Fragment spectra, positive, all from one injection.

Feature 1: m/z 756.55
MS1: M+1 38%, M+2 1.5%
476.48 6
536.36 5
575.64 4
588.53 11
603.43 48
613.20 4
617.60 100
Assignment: Best ion formula, uncertain: C42H79NO8P+. A better scan would help confirm this. RT = 5643 s CE 35.

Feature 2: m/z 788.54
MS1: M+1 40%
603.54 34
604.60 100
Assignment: C42H79NO10P+; most likely C42H78NO10P as [M+H]+. No structure assigned. (p = 0.72). RT = 5658 s CE 35.

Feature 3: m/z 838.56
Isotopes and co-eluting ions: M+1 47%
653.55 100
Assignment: Best ion formula, uncertain: C46H81NO10P+. RT = 5651 s CE 35.

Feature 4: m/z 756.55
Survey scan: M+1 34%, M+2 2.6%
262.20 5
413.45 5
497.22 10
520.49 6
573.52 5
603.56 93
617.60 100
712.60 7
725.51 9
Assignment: Best ion formula, uncertain: C42H79NO8P+. A better scan would help confirm this. RT = 5642 s CE 35.

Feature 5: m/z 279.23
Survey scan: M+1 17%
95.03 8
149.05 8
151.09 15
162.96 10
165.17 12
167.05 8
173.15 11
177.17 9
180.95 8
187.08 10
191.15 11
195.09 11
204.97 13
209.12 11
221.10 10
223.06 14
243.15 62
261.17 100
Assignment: Best ion formula, uncertain: C18H31O2+. This ion alone may not settle the call. RT = 5643 s CE 35.

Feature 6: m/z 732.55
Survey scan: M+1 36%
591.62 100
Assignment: Best ion formula, uncertain: C40H79NO8P+. A better scan would help confirm this. RT = 5659 s CE 35.

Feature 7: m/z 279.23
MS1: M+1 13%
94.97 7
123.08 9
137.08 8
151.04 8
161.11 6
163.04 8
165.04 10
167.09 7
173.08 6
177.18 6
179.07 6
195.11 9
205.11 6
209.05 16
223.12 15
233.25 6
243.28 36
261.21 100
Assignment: Best ion formula, uncertain: C18H31O2+. This ion alone may not settle the call. RT = 5637 s CE 35.

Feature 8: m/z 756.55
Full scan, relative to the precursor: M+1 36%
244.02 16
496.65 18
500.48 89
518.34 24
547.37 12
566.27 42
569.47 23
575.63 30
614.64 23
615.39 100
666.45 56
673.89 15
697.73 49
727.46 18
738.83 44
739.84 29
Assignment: Best ion formula, uncertain: C42H79NO8P+. A better scan would help confirm this. RT = 5648 s CE 35.

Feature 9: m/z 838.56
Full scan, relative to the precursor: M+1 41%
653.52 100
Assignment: Best ion formula, uncertain: C46H81NO10P+. A better scan would help confirm this. RT = 5650 s CE 35.

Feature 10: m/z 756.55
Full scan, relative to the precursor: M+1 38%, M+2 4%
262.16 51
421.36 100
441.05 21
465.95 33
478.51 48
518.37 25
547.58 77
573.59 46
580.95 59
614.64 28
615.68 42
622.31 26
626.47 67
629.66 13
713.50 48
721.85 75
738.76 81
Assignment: Best ion formula, uncertain: C42H79NO8P+. RT = 5646 s CE 35.

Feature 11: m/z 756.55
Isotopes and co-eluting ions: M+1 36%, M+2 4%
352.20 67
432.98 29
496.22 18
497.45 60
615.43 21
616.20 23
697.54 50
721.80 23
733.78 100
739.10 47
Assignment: Best ion formula, uncertain: C42H79NO8P+. A better scan would help confirm this. RT = 5645 s CE 35.

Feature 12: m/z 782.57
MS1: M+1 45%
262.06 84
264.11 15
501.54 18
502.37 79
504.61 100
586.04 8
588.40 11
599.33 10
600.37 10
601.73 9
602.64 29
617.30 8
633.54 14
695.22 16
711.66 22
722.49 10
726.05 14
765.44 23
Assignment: Best ion formula, uncertain: C44H81NO8P+. RT = 5655 s CE 35.

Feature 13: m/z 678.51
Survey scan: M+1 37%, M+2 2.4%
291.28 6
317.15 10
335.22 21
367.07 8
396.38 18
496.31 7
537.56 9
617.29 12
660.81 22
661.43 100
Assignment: Best ion formula, uncertain: C36H73NO8P+. RT = 5650 s CE 35.

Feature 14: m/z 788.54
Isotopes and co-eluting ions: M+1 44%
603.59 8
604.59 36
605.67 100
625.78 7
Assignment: Best ion formula, uncertain: C42H79NO10P+. A better scan would help confirm this. RT = 5661 s CE 35.

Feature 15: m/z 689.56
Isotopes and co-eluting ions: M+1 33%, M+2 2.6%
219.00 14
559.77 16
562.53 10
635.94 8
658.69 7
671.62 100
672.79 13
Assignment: Likely inorganic or metal-containing ion. (p = 0.65). RT = 5640 s CE 35.

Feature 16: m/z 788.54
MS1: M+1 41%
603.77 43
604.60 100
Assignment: Best ion formula, uncertain: C42H79NO10P+. (p = 0.53). RT = 5655 s CE 35.

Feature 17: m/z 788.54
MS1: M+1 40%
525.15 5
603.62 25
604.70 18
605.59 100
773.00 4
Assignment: Best ion formula, uncertain: C42H79NO10P+. (p = 0.52). RT = 5659 s CE 35.

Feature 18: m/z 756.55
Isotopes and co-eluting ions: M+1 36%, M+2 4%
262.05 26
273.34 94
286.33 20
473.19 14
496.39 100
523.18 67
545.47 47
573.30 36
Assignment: Best ion formula, uncertain: C42H79NO8P+. A better scan would help confirm this. RT = 5645 s CE 35.

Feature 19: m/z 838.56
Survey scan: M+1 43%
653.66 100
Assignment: Best ion formula, uncertain: C46H81NO10P+. A better scan would help confirm this. RT = 5653 s CE 35.

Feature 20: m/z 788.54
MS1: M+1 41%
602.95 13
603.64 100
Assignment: Best ion formula, uncertain: C42H79NO10P+. A better scan would help confirm this. RT = 5662 s CE 35.

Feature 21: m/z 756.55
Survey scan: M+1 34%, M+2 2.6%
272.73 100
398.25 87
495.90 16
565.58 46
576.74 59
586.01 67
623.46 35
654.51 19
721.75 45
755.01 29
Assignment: Best ion formula, uncertain: C42H79NO8P+. A better scan would help confirm this. RT = 5642 s CE 35.

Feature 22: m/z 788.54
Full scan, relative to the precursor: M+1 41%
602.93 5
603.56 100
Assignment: Best ion formula, uncertain: C42H79NO10P+. A better scan would help confirm this. (p = 0.70). RT = 5638 s CE 35.

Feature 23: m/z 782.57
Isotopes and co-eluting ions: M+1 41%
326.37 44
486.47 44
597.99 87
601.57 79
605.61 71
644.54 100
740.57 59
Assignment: Tentatively the lipid PC 36:4 (C44H80NO8P, [M+H]+). (p = 0.55). RT = 5654 s CE 35.

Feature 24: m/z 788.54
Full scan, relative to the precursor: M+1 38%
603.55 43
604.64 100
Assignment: Best ion formula, uncertain: C42H79NO10P+. A better scan would help confirm this. RT = 5656 s CE 35.

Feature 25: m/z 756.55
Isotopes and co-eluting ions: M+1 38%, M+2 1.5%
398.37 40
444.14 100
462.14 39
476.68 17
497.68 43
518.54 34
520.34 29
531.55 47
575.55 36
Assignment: Best ion formula, uncertain: C42H79NO8P+. A better scan would help confirm this. RT = 5643 s CE 35.

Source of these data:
Listed for the study as a whole: food metagenome, blank sample
Instrument: LTQ-FT (Thermo Fisher Scientific)
Run details: organism: food metagenome; food: Bread
Title: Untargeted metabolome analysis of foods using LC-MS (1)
